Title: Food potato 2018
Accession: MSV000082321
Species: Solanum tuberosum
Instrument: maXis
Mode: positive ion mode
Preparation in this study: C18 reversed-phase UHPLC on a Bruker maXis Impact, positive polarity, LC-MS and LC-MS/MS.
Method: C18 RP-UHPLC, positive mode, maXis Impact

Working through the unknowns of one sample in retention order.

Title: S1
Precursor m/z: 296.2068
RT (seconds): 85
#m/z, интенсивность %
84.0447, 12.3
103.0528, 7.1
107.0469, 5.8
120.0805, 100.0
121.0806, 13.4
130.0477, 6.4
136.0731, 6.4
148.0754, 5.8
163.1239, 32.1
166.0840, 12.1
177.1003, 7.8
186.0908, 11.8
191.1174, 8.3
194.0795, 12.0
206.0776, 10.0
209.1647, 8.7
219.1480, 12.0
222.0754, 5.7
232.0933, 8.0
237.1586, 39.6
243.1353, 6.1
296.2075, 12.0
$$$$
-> Low-mass fragments fit 120.0805 C8H10N+, 84.0447 C4H6NO+. No formula scored well. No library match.

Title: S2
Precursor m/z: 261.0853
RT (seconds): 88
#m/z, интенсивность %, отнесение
142.0643, 18.2, C10H8N+ (loss of C3H5NO4)
145.0736, 6.7, C9H9N2+ (loss of C4H4O4)
170.0585, 100.0, C11H8NO+ (loss of C2H5NO3)
171.0630, 8.5, 
188.0701, 24.6, C11H10NO2+ (loss of C2H3NO2)
$$$$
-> [M+H]+ of C13H12N2O4; best candidate, uncertain: O=C(O)C1Cc2c([nH]c3ccccc23)C(C(=O)O)N1. (p = 0.59).
Chance of each structure for C13H12N2O4 [M+H]+: 0.59 O=C(O)C1Cc2c([nH]c3ccccc23)C(C(=O)O)N1 | 0.41 other

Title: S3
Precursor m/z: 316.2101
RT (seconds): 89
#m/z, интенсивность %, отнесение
85.0643, 4.1, C5H9O+
99.0442, 12.8, C5H7O2+
102.0906, 5.4, C5H12NO+
115.0376, 14.9, C5H7O3+
123.1164, 4.1, C9H15+ (loss of C7H15NO5)
133.0736, 4.3, 
144.0638, 6.5, C6H10NO3+ (loss of C10H20O2)
159.0641, 43.0, C7H11O4+ (loss of C9H19NO)
176.0906, 21.6, C7H14NO4+ (loss of C9H16O)
215.1365, 4.5, 
216.1214, 100.0, C10H18NO4+ (loss of C6H12O)
217.1253, 12.9, 
314.1473, 4.8, 
316.2089, 24.7, C16H30NO5+ precursor
$$$$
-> [M+H]+ of C16H29NO5; best candidate, uncertain: COC(=O)CCC(=O)OCCN1C(C)(C)CC(O)CC1(C)C. (p = 0.64).
Chance of each structure for C16H29NO5 [M+H]+: 0.64 COC(=O)CCC(=O)OCCN1C(C)(C)CC(O)CC1(C)C | 0.06 C=C(CC(=O)OC)OOCCN1C(C)(C)CC(O)CC1(C)C | 0.03 COC(=O)CCC(=O)OCCN1C(C)(C)CCC(O)C1(C)C | 0.27 other

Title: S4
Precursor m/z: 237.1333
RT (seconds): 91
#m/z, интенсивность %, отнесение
108.0437, 40.6, C6H6NO+ (loss of C5H11N3O)
112.0396, 46.9, C5H6NO2+ (loss of C6H11N3)
122.0243, 19.4, C6H4NO2+ (loss of C5H13N3)
122.0600, 10.5, C7H8NO+ (loss of C4H9N3O)
132.0422, 16.4, 
132.0679, 8.2, 
135.0936, 8.9, 
140.0330, 30.9, 
145.0730, 9.1, 
147.0915, 11.4, C9H11N2+ (loss of C2H6N2O2)
149.0712, 52.8, C8H9N2O+ (loss of C3H8N2O)
150.0550, 100.0, C8H8NO2+ (loss of C3H9N3)
151.0573, 12.2, 
174.0715, 7.8, 
175.1237, 9.4, 
177.1005, 76.8, C10H13N2O+ (loss of CH4N2O)
178.0856, 36.7, C10H12NO2+ (loss of CH5N3)
190.0826, 8.2, 
195.0716, 8.4, 
202.0975, 10.9, C11H12N3O+ (loss of H2O + NH3)
220.1083, 7.0, C11H14N3O2+ (loss of NH3)
221.1244, 8.2, 
$$$$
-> Ion formula probably C11H17N4O2+. This spectrum alone may not be enough to confirm it. (p = 0.60)

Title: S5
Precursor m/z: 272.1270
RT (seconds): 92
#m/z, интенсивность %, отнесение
95.0598, 7.5, 
111.0440, 8.2, C6H7O2+ (loss of C10H11NO)
120.0691, 18.5, 
121.0728, 11.0, 
125.0464, 100.0, 
126.0486, 11.1, 
132.0447, 5.8, C8H6NO+ (loss of C8H12O2)
133.0757, 5.6, 
148.0725, 7.0, 
156.0782, 25.8, 
166.0719, 18.5, 
168.0820, 5.9, 
169.0739, 61.1, 
184.0768, 13.7, 
185.1034, 6.4, 
186.0917, 29.4, C12H12NO+ (loss of C4H6O2)
198.0901, 6.5, C13H12NO+ (loss of C3H6O2)
215.0803, 48.8, 
227.1149, 32.8, 
228.1211, 8.7, 
253.1137, 8.8, 
272.1236, 10.1, C16H18NO3+ precursor
$$$$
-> The ion is C16H18NO3+. A better scan would help confirm this. (p = 0.98)

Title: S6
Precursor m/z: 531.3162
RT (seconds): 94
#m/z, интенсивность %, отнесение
165.0532, 4.6, C9H9O3+ from *C(=O)CCc1ccc(O)c(O)c1
222.1114, 93.0, C12H16NO3+ from *CCCNC(=O)CCc1ccc(O)c(O)c1
223.1144, 11.3, 
293.1846, 100.0, C16H25N2O3+ from *CCCCNCCCNC(=O)CCc1ccc(O)c(O)c1
294.1883, 18.7, 
531.3159, 37.8, C28H43N4O6+ precursor
$$$$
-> Likely Kukoamine A, O=C(CCc1ccc(O)c(O)c1)NCCCNCCCCNCCCNC(=O)CCc1ccc(O)c(O)c1 (C28H42N4O6, [M+H]+). Class: Phenols. (p = 0.80).
Chance of each structure for C28H42N4O6 [M+H]+: 0.80 Kukoamine A, O=C(CCc1ccc(O)c(O)c1)NCCCNCCCCNCCCNC(=O)CCc1ccc(O)c(O)c1 | 0.14 Kukoamine B, NCCCN(CCCCNCCCNC(=O)CCc1ccc(O)c(O)c1)C(=O)CCc1ccc(O)c(O)c1 | 0.06 other

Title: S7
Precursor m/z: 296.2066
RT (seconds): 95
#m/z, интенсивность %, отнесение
147.0892, 6.3, 
159.0903, 7.0, C10H11N2+ (loss of C4H15N3O2)
162.1145, 9.1, 
163.1220, 6.0, C10H15N2+ (loss of C4H11N3O2)
175.1212, 8.1, C11H15N2+ (loss of C3H11N3O2)
189.1382, 4.0, C12H17N2+ (loss of C2H9N3O2)
201.1373, 12.9, C13H17N2+ (loss of CH9N3O2)
219.1482, 53.9, C13H19N2O+ (loss of CH7N3O)
220.1477, 6.2, 
235.1418, 4.5, C13H19N2O2+ (loss of CH7N3)
237.1583, 100.0, C13H21N2O2+ (loss of CH5N3)
238.1632, 9.8, 
244.1412, 6.5, 
261.1711, 7.7, C14H21N4O+ (loss of H2O + NH3)
262.1536, 12.2, 
279.1805, 6.8, C14H23N4O2+ (loss of NH3)
296.2073, 25.0, C14H26N5O2+ precursor
$$$$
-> Ion formula probably C14H26N5O2+. (p = 0.51)

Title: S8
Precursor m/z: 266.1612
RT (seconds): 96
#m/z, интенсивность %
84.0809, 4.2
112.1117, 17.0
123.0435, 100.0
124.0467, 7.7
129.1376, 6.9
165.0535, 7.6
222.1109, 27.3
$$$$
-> Low-mass fragments fit 129.1376 C7H17N2+, 112.1117 C7H14N+. Tentative formulas, best first: C12H20N5O2+, score 0.13. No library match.

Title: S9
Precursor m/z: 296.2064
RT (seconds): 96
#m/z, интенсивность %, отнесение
147.0916, 13.8, C9H11N2+ (loss of C5H15N3O2)
148.1004, 7.4, 
159.0906, 11.8, C10H11N2+ (loss of C4H15N3O2)
162.1141, 14.2, 
163.0862, 7.6, C9H11N2O+ (loss of C5H15N3O)
163.1227, 8.6, C10H15N2+ (loss of C4H11N3O2)
175.1224, 13.4, C11H15N2+ (loss of C3H11N3O2)
176.1259, 7.6, 
187.1206, 18.7, C12H15N2+ (loss of C2H11N3O2)
189.1374, 7.4, C12H17N2+ (loss of C2H9N3O2)
192.1018, 9.0, C11H14NO2+ (loss of C3H12N4)
195.1492, 7.2, C11H19N2O+ (loss of C3H7N3O)
201.1345, 9.5, C8H17N4O2+ (loss of C6H9N)
219.1484, 54.6, C13H19N2O+ (loss of CH7N3O)
235.1448, 10.7, C13H19N2O2+ (loss of CH7N3)
237.1577, 100.0, C13H21N2O2+ (loss of CH5N3)
238.1632, 10.3, 
249.0870, 14.9, 
261.1679, 10.9, C14H21N4O+ (loss of H2O + NH3)
262.1523, 9.2, 
294.1826, 11.1, 
296.2084, 31.1, C14H26N5O2+ precursor
$$$$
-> Ion formula probably C14H26N5O2+. (p = 0.51)

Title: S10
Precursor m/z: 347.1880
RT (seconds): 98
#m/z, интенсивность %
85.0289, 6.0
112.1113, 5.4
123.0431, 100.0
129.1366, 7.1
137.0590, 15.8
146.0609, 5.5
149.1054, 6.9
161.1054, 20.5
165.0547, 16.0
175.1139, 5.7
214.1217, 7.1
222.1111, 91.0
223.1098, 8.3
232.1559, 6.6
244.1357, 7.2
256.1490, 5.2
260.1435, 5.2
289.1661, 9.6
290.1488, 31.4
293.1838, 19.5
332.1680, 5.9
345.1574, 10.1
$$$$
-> Low-mass fragments fit 129.1366 C7H17N2+, 112.1113 C7H14N+, 85.0289 C4H5O2+. No formula scored well. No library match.

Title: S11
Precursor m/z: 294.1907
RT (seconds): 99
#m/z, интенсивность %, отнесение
133.0733, 12.4, 
135.0908, 9.2, C8H11N2+ (loss of C6H13N3O2)
145.0770, 13.5, 
146.0657, 7.1, 
146.0832, 9.6, 
147.0901, 12.5, C9H11N2+ (loss of C5H13N3O2)
159.0901, 14.5, C10H11N2+ (loss of C4H13N3O2)
161.0698, 9.9, C9H9N2O+ (loss of C5H15N3O)
161.1075, 9.7, C10H13N2+ (loss of C4H11N3O2)
163.0849, 6.6, C9H11N2O+ (loss of C5H13N3O)
163.1201, 12.4, 
173.1100, 6.8, 
176.1312, 14.7, 
187.1220, 100.0, C12H15N2+ (loss of C2H9N3O2)
188.1259, 20.5, 
189.1372, 24.0, C12H17N2+ (loss of C2H7N3O2)
199.1203, 7.7, C13H15N2+ (loss of CH9N3O2)
205.1301, 13.9, 
217.1321, 64.4, C13H17N2O+ (loss of CH7N3O)
235.1417, 53.8, C13H19N2O2+ (loss of CH5N3)
237.1572, 8.3, C13H21N2O2+ (loss of CH3N3)
294.1903, 10.6, C14H24N5O2+ precursor
$$$$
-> C14H24N5O2+; most likely C14H23N5O2 as [M+H]+. No structure assigned. A better scan would help confirm this. (p = 0.72)

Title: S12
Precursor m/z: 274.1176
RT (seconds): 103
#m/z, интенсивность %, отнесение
123.0435, 7.6, C7H7O2+ (loss of C7H9N3O)
135.0910, 6.6, C8H11N2+ (loss of C6H5NO3)
144.0783, 5.7, 
146.0598, 7.8, C9H8NO+ (loss of C5H8N2O2)
156.0792, 38.5, C11H10N+ (loss of C3H6N2O3)
157.0889, 5.4, 
169.0753, 95.3, C11H9N2+ (loss of C3H7NO3)
184.0743, 22.9, C12H10NO+ (loss of C2H6N2O2)
185.0790, 9.0, 
186.0917, 6.7, C12H12NO+ (loss of C2H4N2O2)
187.1201, 5.7, C12H15N2+ (loss of C2HNO3)
201.1022, 7.0, C12H13N2O+ (loss of C2H3NO2)
215.0791, 100.0, C12H11N2O2+ (loss of C2H5NO)
216.0847, 7.8, 
274.1190, 7.1, C14H16N3O3+ precursor
$$$$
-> C14H16N3O3+; most likely C14H15N3O3 as [M+H]+. No structure assigned. (p = 0.89).
Chance of each structure for C14H15N3O3 [M+H]+: 0.20 NC(=O)CC1NC(C(=O)O)Cc2c1[nH]c1ccccc21 (in silico) | 0.80 other

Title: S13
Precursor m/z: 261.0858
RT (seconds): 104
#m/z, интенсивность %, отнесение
115.0537, 4.1, C9H7+ (loss of C4H6N2O4)
142.0645, 22.2, C10H8N+ (loss of C3H5NO4)
145.0748, 4.9, C9H9N2+ (loss of C4H4O4)
170.0591, 100.0, C11H8NO+ (loss of C2H5NO3)
171.0620, 7.8, 
188.0701, 26.4, C11H10NO2+ (loss of C2H3NO2)
$$$$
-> [M+H]+ of C13H12N2O4; best candidate, uncertain: O=C(O)C1Cc2c([nH]c3ccccc23)C(C(=O)O)N1. (p = 0.59).
Chance of each structure for C13H12N2O4 [M+H]+: 0.59 O=C(O)C1Cc2c([nH]c3ccccc23)C(C(=O)O)N1 | 0.41 other

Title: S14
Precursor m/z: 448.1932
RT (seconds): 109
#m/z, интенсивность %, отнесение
259.1170, 100.0, 
260.1209, 17.5, 
284.1117, 14.0, 
301.1377, 15.8, 
302.1231, 41.7, C14H16N5O3+ (loss of C5H10N2O3)
303.1266, 5.4, 
406.1721, 28.0, C18H24N5O6+ (loss of CH2N2)
407.1699, 7.1, 
448.1925, 52.0, C19H26N7O6+ precursor
$$$$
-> [M+H]+ of C19H25N7O6; best candidate, uncertain: NC1=NC2NCC(CNc3ccc(C(=O)NC(CCC(=O)O)C(=O)O)cc3)NC2C(=O)N1. Class: Carboxylic acids and derivatives. (p = 0.58).
Chance of each structure for C19H25N7O6 [M+H]+: 0.58 NC1=NC2NCC(CNc3ccc(C(=O)NC(CCC(=O)O)C(=O)O)cc3)NC2C(=O)N1 | 0.42 other

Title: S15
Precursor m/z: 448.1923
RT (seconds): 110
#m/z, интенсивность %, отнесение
259.1172, 100.0, 
260.1198, 15.5, 
284.1124, 19.1, 
301.1387, 12.4, 
302.1234, 34.7, C14H16N5O3+ (loss of C5H10N2O3)
303.1259, 6.3, 
406.1706, 28.2, C18H24N5O6+ (loss of CH2N2)
407.1737, 6.6, 
448.1924, 45.0, C19H26N7O6+ precursor
$$$$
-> [M+H]+ of C19H25N7O6; best candidate, uncertain: NC1=NC2NCC(CNc3ccc(C(=O)NC(CCC(=O)O)C(=O)O)cc3)NC2C(=O)N1. Class: Carboxylic acids and derivatives. (p = 0.59).
Chance of each structure for C19H25N7O6 [M+H]+: 0.59 NC1=NC2NCC(CNc3ccc(C(=O)NC(CCC(=O)O)C(=O)O)cc3)NC2C(=O)N1 | 0.41 other
